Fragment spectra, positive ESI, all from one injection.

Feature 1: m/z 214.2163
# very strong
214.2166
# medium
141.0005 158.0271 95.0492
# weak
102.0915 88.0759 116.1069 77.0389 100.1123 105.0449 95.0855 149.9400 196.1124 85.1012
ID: C13H28NO+; most likely C13H27NO as [M+H]+. No structure assigned. tR 621 s.

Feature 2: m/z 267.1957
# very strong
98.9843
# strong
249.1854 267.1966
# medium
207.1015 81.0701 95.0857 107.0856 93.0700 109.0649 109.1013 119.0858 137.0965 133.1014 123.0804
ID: C16H27O3+; most likely C16H26O3 as [M+H]+. No structure assigned. Much of the strong signal is not assigned to this ion. tR 612 s.

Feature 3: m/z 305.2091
# very strong
305.2089 [precursor]
# medium
91.0543 [C7H7+] 213.2409 92.0576 287.2002 245.1534 212.2367 95.0856 [C7H11+] 119.0856 [C9H11+] 109.1010 [C8H13+] 273.1487
# weak
81.0700 [C6H9+] 135.1164 [C10H15+] 107.0854 [C8H11+]
ID: Best ion formula, uncertain: C17H30NaO3+. This ion alone may not settle the call. (p = 0.87). tR 616 s.

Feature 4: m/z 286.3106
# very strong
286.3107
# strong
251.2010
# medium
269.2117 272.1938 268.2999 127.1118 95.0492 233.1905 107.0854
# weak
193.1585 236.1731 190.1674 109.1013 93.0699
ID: Composition C18H40NO+; not identified further. This scan alone may not settle the call. tR 617 s.

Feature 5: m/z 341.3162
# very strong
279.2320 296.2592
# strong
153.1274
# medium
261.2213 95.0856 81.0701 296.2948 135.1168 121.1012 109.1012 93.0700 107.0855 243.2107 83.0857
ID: Tentative formulas, best first: C20H41N2O2+ (score 0.41, explains 79%). Precursor loses CH3NO to 296.2948, C2H7N to 296.2592. Small ions: 153.1274 C10H17O+, 135.1168 C10H15+, 121.1012 C9H13+, 109.1012 C8H13+, 107.0855 C8H11+, 95.0856 C7H11+, 93.0700 C7H9+, 83.0857 C6H11+, 81.0701 C6H9+. tR 620 s.

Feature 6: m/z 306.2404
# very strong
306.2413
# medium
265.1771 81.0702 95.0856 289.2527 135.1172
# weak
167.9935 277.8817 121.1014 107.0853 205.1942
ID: Composition C17H33NNaO2+; not identified further. This ion alone may not settle the call. tR 619 s.

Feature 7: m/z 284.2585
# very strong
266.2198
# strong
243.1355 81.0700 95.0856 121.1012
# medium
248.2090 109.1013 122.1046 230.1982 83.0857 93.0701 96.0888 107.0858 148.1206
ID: Best ion formula, uncertain: C17H34NO2+. tR 619 s.

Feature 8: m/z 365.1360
# very strong
365.1355 [precursor]
# medium
121.1012 [C9H13+] 95.0853 [C7H11+] 173.1326 [C13H17+] 150.0890 81.0701 [C6H9+] 85.1012 [C6H13+] 109.1012 [C8H13+] 147.1169 [C11H15+] 171.1166 [C13H15+] 220.1308 347.2571 164.1047
# weak
133.1013 [C10H13+]
ID: Best ion formula, uncertain: C20H22NaO5+. (p = 0.62). tR 622 s.

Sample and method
Source given for the study: environmental samples
MS platform: Q Exactive
Study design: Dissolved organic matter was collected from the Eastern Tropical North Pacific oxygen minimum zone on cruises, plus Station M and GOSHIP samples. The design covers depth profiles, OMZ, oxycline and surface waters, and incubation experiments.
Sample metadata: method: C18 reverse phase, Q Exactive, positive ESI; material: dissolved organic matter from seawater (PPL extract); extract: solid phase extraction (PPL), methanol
Study: Lab ETNP 2017 and 2018
